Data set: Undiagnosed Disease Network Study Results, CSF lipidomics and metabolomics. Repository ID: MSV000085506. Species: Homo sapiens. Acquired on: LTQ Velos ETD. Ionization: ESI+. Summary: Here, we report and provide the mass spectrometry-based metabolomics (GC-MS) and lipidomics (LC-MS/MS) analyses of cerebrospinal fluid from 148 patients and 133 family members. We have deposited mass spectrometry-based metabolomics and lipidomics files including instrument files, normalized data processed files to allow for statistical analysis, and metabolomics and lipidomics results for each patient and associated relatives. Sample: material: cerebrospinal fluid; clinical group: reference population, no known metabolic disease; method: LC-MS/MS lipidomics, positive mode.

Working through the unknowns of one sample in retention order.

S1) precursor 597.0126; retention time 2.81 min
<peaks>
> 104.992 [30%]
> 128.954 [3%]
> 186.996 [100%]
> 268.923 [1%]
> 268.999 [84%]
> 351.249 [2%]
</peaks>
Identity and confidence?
Likely salt cluster ion: C14H21O14Na8+. Confidence 0.94.

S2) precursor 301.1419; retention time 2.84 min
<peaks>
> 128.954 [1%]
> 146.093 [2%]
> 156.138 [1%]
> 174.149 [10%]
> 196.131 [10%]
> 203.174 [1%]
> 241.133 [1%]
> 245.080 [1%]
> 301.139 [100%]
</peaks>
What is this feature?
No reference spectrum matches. No formula scored well. Precursor loses C4H8 to 245.080. Small ions: 174.149 C9H20NO2+.

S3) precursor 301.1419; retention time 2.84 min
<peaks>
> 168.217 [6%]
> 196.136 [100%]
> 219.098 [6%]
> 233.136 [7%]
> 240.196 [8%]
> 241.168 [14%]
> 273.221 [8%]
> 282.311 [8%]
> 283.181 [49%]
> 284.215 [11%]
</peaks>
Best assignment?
Composition C16H22NaO4+; not identified further. This ion alone may not settle the call.

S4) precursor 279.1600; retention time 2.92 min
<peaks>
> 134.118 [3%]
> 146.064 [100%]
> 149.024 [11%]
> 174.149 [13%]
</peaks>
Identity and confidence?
Composition C16H23O4+; not identified further. This scan alone may not settle the call.

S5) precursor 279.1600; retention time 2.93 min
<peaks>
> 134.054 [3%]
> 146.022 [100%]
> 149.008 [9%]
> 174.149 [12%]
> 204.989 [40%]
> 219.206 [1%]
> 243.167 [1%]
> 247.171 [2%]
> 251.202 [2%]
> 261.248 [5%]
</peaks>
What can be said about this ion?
Ion formula probably C16H23O4+. This scan alone may not settle the call. Much of the strong signal is not assigned to this ion.

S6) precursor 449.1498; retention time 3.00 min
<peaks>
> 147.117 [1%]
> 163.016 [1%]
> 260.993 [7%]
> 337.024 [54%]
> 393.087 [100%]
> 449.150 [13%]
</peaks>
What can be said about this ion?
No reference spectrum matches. Candidate ion formulas, none certain: C19H31O8P2+ (score 0.28, explains 100%). Precursor loses C4H8 to 393.087.

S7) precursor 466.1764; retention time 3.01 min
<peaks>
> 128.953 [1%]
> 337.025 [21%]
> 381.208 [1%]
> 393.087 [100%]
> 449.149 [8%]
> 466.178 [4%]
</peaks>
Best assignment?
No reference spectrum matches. Candidate ion formulas, none certain: C28H24N3O4+ (score 0.80, explains 88%). If C28H24N3O4+: assigned ions: 449.149 C28H21N2O4+, 393.087 C24H13N2O4+.

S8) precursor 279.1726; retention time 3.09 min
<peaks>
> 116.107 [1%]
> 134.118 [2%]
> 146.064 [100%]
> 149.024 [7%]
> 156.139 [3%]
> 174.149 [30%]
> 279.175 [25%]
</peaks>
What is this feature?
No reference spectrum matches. Candidate ion formulas, none certain: C12H27N2O3S+ (score 0.24, explains 100%). Small ions: 174.149 C9H20NO2+.

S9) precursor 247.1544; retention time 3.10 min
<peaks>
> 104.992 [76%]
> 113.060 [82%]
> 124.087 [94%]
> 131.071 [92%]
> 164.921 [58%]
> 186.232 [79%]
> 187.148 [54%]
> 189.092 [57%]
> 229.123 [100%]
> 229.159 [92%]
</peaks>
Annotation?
Ion formula probably C12H23O5+. This spectrum alone may not be enough to confirm it.

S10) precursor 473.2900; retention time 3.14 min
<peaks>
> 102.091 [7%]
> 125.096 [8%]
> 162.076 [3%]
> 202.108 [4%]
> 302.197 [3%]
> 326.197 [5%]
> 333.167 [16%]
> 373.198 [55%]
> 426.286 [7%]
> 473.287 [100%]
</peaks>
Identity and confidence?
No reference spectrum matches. No formula scored well. Small ions: 125.096 C8H13O+, 102.091 C5H12NO+.

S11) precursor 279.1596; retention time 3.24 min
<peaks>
> 146.064 [48%]
> 149.024 [100%] <C8H5O3+>
> 156.139 [3%]
> 161.969 [2%]
> 174.149 [33%]
> 203.978 [2%]
> 219.148 [9%]
> 236.166 [2%]
> 237.985 [4%]
> 261.186 [2%]
</peaks>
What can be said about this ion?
C16H23O4+; most likely C16H22O4 as [M+H]+. No structure assigned. Class: Benzene and substituted derivatives. This scan alone may not settle the call. Confidence 0.92.
Chance of each structure for C16H22O4 [M+H]+: Dibutyl phthalate, CCCCOC(=O)c1ccccc1C(=O)OCCCC, p=30%; Diisobutyl phthalate, CC(C)COC(=O)c1ccccc1C(=O)OCC(C)C, p=6%; MEHP, CCCCC(CC)COC(=O)c1ccccc1C(=O)O, p=4%; none of these, p=60%

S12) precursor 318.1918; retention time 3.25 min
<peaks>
> 113.060 [100%] <C6H9O2+>
> 114.067 [27%]
> 119.080 [6%]
> 174.149 [28%] <C9H20NO2+>
> 175.152 [9%]
> 176.966 [7%]
> 184.211 [6%]
> 218.129 [8%]
> 282.182 [40%]
> 300.192 [6%]
</peaks>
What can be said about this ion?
Composition C15H28NO6+; not identified further. This scan alone may not settle the call. Confidence 0.97.

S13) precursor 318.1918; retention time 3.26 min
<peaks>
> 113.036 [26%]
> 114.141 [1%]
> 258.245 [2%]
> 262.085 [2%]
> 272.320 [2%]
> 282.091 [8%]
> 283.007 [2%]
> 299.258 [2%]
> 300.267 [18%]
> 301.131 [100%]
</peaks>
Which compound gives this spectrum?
Composition C15H28NO6+; not identified further. This scan alone may not settle the call. Much of the strong signal is not assigned to this ion.

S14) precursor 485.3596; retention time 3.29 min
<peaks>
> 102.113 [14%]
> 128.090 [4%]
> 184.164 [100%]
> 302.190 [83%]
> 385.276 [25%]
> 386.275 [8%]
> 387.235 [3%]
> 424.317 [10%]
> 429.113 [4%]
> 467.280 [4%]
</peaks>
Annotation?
Composition C26H49N2O6+; not identified further. This scan alone may not settle the call. Much of the strong signal is not assigned to this ion.

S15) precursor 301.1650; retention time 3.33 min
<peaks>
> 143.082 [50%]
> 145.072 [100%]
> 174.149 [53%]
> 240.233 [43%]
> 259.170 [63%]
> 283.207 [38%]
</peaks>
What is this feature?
Ion formula probably C15H25O6+. This ion alone may not settle the call.

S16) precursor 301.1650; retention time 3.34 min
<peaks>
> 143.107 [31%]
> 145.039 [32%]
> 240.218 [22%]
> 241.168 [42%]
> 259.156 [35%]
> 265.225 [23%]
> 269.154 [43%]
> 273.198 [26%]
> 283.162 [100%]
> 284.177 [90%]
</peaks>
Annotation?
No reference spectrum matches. No formula scored well. Precursor loses C2H2O to 259.156.

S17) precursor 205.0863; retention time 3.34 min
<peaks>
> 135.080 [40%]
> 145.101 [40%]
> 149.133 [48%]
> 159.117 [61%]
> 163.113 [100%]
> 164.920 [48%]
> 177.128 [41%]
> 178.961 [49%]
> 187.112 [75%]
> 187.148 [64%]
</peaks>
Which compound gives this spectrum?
Ion formula probably C12H13O3+. This scan alone may not settle the call.

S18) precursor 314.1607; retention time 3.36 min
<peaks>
> 126.092 [15%] <C7H12NO+>
> 174.150 [8%] <C9H20NO2+>
> 182.064 [14%]
> 210.088 [13%] <C11H14O4+•>
> 216.124 [100%] <C10H18NO4+ (C5H6O2 lost)>
> 225.112 [9%] <C12H17O4+ (C3H7NO2 lost)>
> 229.086 [7%] <C14H13O3+ (CH11NO3 lost)>
> 255.891 [14%]
> 296.150 [9%] <C15H22NO5+ (H2O lost)>
> 314.160 [90%] <C15H24NO6+ precursor>
</peaks>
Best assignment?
Ion formula probably C15H24NO6+. This scan alone may not settle the call. Confidence 0.66.

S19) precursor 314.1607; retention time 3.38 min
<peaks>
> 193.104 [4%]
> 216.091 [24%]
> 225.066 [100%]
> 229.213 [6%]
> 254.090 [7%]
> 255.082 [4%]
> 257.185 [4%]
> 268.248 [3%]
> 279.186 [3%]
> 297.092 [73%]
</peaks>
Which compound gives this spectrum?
Ion formula probably C15H24NO6+. This scan alone may not settle the call. Much of the strong signal is not assigned to this ion.

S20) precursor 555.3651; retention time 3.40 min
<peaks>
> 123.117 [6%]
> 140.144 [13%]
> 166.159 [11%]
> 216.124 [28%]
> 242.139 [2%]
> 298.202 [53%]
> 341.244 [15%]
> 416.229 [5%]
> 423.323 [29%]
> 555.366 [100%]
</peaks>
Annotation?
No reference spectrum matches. Candidate ion formulas, none certain: C29H51N2O8+ (score 0.44, explains 100%). Precursor loses C5H8O4 to 423.323. Small ions: 166.159 C11H20N+, 140.144 C9H18N+, 123.117 C9H15+.

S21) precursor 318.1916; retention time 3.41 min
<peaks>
> 113.060 [100%] <C6H9O2+>
> 232.974 [5%]
> 250.279 [4%]
> 299.944 [5%]
> 300.207 [9%]
</peaks>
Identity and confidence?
C15H28NO6+; most likely C15H24O6 as [M+NH4]+. No structure assigned. This scan alone may not settle the call. Confidence 0.87.

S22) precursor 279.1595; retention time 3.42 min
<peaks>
> 123.117 [4%] <C9H15+>
> 124.121 [2%]
> 146.064 [4%]
> 149.024 [100%] <C8H5O3+>
> 171.126 [3%]
> 216.124 [4%]
> 217.127 [2%]
> 258.171 [5%]
> 259.174 [3%]
> 261.186 [3%]
</peaks>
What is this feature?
C16H23O4+; most likely C16H22O4 as [M+H]+. No structure assigned. Class: Benzene and substituted derivatives. This scan alone may not settle the call. Confidence 0.74.
Chance of each structure for C16H22O4 [M+H]+: Dibutyl phthalate, CCCCOC(=O)c1ccccc1C(=O)OCCCC, p=23%; Diisobutyl phthalate, CC(C)COC(=O)c1ccccc1C(=O)OCC(C)C, p=6%; Octyl hydrogen phthalate, CCCCCCCCOC(=O)c1ccccc1C(=O)O, p=5%; none of these, p=66%

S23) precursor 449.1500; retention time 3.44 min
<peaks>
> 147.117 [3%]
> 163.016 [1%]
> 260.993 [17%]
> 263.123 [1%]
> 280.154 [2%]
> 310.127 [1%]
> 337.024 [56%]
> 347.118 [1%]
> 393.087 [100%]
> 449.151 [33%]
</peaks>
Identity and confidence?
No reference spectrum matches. Candidate ion formulas, none certain: C20H25N4O6S+ (score 0.16, explains 96%). Precursor loses C4H8 to 393.087.

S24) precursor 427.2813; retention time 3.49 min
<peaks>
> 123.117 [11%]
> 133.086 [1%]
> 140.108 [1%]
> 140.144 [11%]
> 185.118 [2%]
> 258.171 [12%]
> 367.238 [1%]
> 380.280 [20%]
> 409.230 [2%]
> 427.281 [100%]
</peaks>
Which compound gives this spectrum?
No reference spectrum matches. Candidate ion formulas, none certain: C22H39N2O6+ (score 0.25, explains 89%). Small ions: 140.144 C9H18N+, 123.117 C9H15+.

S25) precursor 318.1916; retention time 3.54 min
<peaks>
> 113.060 [100%] <C6H9O2+>
> 131.951 [4%]
> 174.801 [3%]
> 216.919 [4%]
> 269.746 [4%]
> 270.738 [4%]
</peaks>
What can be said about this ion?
Ion formula probably C15H28NO6+. Confidence 0.54.

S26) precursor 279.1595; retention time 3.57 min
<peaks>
> 137.098 [1%]
> 146.064 [2%]
> 149.024 [100%] <C8H5O3+>
> 174.993 [1%]
> 201.048 [2%]
> 219.902 [1%]
> 261.184 [2%]
</peaks>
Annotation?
Tentatively Dibutyl phthalate, CCCCOC(=O)c1ccccc1C(=O)OCCCC or a related isomer (C16H22O4, [M+H]+). Class: Benzene and substituted derivatives. Confidence 0.52.
Chance of each structure for C16H22O4 [M+H]+: Dibutyl phthalate, CCCCOC(=O)c1ccccc1C(=O)OCCCC, p=52%; Diisobutyl phthalate, CC(C)COC(=O)c1ccccc1C(=O)OCC(C)C, p=7%; MEHP, CCCCC(CC)COC(=O)c1ccccc1C(=O)O, p=5%; none of these, p=36%

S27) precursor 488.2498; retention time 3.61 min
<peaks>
> 123.117 [32%] <C9H15+>
> 159.066 [6%] <C7H11O4+>
> 176.092 [5%] <C7H14NO4+>
> 216.124 [100%] <C10H18NO4+>
> 217.071 [5%] <C9H13O6+>
> 234.098 [6%] <C9H16NO6+>
> 242.139 [4%] <C12H20NO4+>
> 274.129 [98%] <C12H20NO6+>
> 300.145 [5%] <C14H22NO6+>
> 488.251 [34%] <C23H38NO10+ precursor>
</peaks>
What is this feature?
Ion formula probably C23H38NO10+. Confidence 0.69.

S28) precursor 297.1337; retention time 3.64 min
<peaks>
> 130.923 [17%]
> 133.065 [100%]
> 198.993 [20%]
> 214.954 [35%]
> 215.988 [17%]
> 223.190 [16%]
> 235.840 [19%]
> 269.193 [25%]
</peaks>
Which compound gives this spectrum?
Ion formula probably C15H21O6+. This scan alone may not settle the call.

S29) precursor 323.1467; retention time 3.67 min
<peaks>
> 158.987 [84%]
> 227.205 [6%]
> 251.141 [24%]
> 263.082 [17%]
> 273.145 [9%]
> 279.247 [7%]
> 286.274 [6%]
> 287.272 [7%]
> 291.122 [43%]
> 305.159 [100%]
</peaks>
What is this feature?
Ion formula probably C15H24NaO6+. This ion alone may not settle the call.

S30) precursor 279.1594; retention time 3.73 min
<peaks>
> 106.903 [1%]
> 149.024 [100%] <C8H5O3+>
> 151.029 [1%]
> 158.995 [1%]
> 261.185 [2%]
</peaks>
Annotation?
C16H23O4+; most likely C16H22O4 as [M+H]+. No structure assigned. Class: Benzene and substituted derivatives. Confidence 0.82.
Chance of each structure for C16H22O4 [M+H]+: Dibutyl phthalate, CCCCOC(=O)c1ccccc1C(=O)OCCCC, p=30%; Diisobutyl phthalate, CC(C)COC(=O)c1ccccc1C(=O)OCC(C)C, p=7%; Octyl hydrogen phthalate, CCCCCCCCOC(=O)c1ccccc1C(=O)O, p=7%; none of these, p=56%
